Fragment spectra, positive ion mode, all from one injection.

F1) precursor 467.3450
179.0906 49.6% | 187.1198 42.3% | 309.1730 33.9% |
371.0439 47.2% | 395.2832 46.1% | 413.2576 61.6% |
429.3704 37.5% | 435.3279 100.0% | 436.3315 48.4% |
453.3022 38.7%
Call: No formula scored well. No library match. Elutes at 479 s.

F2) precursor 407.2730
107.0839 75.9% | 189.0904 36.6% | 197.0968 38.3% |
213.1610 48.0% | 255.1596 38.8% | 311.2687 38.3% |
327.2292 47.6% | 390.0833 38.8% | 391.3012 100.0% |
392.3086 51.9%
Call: No formula scored well. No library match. Elutes at 449 s.

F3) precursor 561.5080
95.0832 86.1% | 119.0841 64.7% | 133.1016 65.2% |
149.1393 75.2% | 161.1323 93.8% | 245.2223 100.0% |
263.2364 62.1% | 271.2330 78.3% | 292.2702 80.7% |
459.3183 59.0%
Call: Low-mass fragments fit 161.1323 C12H17+, 149.1393 C5H17N4O+, 133.1016 C10H13+. No formula scored well. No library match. Elutes at 484 s.

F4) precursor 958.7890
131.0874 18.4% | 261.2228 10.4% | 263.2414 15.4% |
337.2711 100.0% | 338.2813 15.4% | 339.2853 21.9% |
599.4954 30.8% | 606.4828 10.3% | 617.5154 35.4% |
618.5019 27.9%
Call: Ion formula probably C62H104NO6+. Elutes at 449 s.

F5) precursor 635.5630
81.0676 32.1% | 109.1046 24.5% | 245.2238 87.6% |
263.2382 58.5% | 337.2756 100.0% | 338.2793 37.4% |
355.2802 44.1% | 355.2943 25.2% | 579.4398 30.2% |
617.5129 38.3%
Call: Likely formula C40H74O5 ([M+H]+, ion C40H75O5+). Much of the strong signal is not assigned to this ion. Elutes at 437 s.

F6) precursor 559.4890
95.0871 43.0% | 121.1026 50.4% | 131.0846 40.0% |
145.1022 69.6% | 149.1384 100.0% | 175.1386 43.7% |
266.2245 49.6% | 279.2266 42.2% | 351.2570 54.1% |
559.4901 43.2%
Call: Low-mass fragments fit 145.1022 C11H13+. No formula scored well. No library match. Elutes at 446 s.

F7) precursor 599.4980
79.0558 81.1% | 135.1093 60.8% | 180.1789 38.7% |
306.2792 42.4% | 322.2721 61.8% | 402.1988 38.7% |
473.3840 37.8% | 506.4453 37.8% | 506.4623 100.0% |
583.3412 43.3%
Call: No formula scored well. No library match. Elutes at 455 s.

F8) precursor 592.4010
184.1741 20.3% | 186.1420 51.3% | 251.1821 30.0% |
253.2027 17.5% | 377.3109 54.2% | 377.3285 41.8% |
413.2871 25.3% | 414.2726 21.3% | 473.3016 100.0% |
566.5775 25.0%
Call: No formula scored well. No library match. Elutes at 463 s.

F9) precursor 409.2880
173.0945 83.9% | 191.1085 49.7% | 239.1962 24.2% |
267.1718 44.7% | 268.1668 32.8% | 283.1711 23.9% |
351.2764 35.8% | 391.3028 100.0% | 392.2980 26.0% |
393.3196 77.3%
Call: No formula scored well. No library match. Elutes at 460 s.

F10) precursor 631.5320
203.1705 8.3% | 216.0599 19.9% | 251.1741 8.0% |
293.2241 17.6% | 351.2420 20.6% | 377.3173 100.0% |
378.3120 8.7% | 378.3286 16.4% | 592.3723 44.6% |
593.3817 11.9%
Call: Ion formula probably C40H71O5+. A better scan would help confirm this. Much of the strong signal is not assigned to this ion. Elutes at 467 s.

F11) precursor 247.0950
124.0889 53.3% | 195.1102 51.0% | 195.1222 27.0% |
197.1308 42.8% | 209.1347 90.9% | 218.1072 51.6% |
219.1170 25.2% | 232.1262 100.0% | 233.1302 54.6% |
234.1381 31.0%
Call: No formula scored well. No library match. Elutes at 479 s.

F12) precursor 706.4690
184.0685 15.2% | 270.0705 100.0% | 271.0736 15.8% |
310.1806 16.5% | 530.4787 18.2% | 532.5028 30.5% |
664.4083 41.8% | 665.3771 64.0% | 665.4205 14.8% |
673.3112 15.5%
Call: No formula scored well. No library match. Elutes at 436 s.

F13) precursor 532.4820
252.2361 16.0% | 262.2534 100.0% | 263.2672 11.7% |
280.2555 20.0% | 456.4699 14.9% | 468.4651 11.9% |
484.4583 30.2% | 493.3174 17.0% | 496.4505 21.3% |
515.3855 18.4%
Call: Mass differences fit CH2O2 + H2O to 468.4651. No formula scored well. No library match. Elutes at 479 s.

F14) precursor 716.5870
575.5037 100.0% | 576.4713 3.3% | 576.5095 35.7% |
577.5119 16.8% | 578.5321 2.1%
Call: Ion formula probably C44H78NO6+. A better scan would help confirm this. Elutes at 450 s.
Peak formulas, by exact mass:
575.5037 C37H67O4+

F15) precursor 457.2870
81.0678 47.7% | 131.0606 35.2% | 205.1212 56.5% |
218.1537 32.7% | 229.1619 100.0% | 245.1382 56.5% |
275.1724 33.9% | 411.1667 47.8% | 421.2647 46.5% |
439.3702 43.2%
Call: Mass differences fit 2 H2O to 421.2647. Low-mass fragments fit 131.0606 C8H7N2+. No formula scored well. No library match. Elutes at 447 s.

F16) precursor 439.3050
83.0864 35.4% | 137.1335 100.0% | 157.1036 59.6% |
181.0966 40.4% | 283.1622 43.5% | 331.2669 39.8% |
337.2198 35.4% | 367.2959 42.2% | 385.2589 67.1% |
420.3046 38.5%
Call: Low-mass fragments fit 137.1335 C10H17+, 83.0864 C6H11+. No formula scored well. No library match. Elutes at 433 s.

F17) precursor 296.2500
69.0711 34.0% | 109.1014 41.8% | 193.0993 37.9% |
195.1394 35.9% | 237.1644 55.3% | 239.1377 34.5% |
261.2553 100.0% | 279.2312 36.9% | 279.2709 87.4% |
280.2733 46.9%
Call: No formula scored well. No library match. Elutes at 433 s.

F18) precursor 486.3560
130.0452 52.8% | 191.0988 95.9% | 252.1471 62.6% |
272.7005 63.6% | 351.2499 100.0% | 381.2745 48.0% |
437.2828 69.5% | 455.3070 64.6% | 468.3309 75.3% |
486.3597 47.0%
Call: No formula scored well. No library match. Elutes at 439 s.

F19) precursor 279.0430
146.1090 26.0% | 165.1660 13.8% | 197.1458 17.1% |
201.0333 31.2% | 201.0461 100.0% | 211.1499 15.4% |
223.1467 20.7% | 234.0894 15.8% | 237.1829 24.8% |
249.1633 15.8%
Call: No formula scored well. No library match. Elutes at 437 s.

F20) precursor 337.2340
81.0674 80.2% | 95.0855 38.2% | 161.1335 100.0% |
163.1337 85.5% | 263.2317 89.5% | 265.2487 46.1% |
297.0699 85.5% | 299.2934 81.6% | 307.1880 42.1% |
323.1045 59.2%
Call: Low-mass fragments fit 163.1337 C8H19O3+, 95.0855 C7H11+. No formula scored well. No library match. Elutes at 484 s.

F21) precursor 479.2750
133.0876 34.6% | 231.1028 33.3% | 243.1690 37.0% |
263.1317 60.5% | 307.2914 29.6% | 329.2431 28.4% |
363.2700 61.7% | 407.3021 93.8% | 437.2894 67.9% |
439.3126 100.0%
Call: No formula scored well. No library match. Elutes at 447 s.

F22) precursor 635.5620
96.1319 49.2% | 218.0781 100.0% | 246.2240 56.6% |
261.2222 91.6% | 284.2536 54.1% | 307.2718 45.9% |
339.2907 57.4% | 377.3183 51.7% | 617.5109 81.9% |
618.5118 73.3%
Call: Ion formula probably C40H75O5+. Elutes at 470 s.

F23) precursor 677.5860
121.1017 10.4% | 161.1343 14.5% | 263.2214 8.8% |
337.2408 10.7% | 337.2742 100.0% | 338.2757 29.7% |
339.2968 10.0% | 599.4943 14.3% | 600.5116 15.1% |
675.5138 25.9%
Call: Low-mass fragments fit 121.1017 C9H13+. No formula scored well. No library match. Elutes at 468 s.

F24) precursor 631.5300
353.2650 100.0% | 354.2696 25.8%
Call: Ion formula probably C40H71O5+. A better scan would help confirm this. Elutes at 434 s.

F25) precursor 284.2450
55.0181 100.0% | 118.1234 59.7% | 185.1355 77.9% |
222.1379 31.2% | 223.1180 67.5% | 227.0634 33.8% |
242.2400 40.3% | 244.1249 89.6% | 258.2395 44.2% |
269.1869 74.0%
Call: Low-mass fragments fit 55.0181 C3H3O+. No formula scored well. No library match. Elutes at 436 s.

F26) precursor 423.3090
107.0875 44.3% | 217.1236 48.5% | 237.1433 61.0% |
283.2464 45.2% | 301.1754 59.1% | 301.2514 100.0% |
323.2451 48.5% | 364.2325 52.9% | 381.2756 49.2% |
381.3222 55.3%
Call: No formula scored well. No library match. Elutes at 453 s.

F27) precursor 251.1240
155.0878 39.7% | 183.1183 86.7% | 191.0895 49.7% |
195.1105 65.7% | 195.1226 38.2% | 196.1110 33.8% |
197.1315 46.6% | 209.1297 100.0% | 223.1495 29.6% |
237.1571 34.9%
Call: No formula scored well. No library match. Elutes at 475 s.

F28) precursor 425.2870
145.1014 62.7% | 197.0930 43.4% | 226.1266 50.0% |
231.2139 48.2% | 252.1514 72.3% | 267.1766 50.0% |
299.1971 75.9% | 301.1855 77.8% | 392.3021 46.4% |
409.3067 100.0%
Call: Low-mass fragments fit 145.1014 C11H13+. No formula scored well. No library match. Elutes at 435 s.

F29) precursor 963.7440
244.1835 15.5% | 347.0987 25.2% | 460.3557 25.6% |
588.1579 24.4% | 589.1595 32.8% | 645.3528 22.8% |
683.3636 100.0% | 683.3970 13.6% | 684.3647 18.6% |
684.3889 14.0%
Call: Ion formula probably C62H100NaO6+. This ion alone may not settle the call. Elutes at 448 s.

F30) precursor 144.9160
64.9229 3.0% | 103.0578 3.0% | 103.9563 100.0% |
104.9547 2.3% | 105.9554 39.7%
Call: Likely inorganic or metal-containing ion. Elutes at 452 s.

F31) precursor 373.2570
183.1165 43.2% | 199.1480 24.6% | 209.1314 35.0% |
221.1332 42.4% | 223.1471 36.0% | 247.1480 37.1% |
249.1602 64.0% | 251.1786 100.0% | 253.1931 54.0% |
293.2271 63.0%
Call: No formula scored well. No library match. Elutes at 478 s.

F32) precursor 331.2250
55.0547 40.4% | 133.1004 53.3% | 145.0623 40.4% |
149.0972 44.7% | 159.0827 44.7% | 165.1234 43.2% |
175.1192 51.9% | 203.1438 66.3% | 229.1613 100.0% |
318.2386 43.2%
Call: Low-mass fragments fit 149.0972 C10H13O+, 55.0547 C4H7+. No formula scored well. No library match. Elutes at 445 s.

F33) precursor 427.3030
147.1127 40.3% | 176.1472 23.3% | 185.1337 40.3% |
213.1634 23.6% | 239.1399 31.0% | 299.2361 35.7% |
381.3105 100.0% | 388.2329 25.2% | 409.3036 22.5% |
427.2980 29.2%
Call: Low-mass fragments fit 147.1127 C6H15N2O2+. No formula scored well. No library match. Elutes at 454 s.

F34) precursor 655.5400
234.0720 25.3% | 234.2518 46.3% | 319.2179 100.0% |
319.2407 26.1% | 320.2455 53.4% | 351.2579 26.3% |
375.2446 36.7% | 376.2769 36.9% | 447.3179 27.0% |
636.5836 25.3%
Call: Likely inorganic or metal-containing ion. A better scan would help confirm this. Elutes at 454 s.

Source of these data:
Organism or sample type: Lecanicillium psalliotae
MS platform: Xevo TQ MS
Sample metadata: medium: brown rice; strain: H35
Data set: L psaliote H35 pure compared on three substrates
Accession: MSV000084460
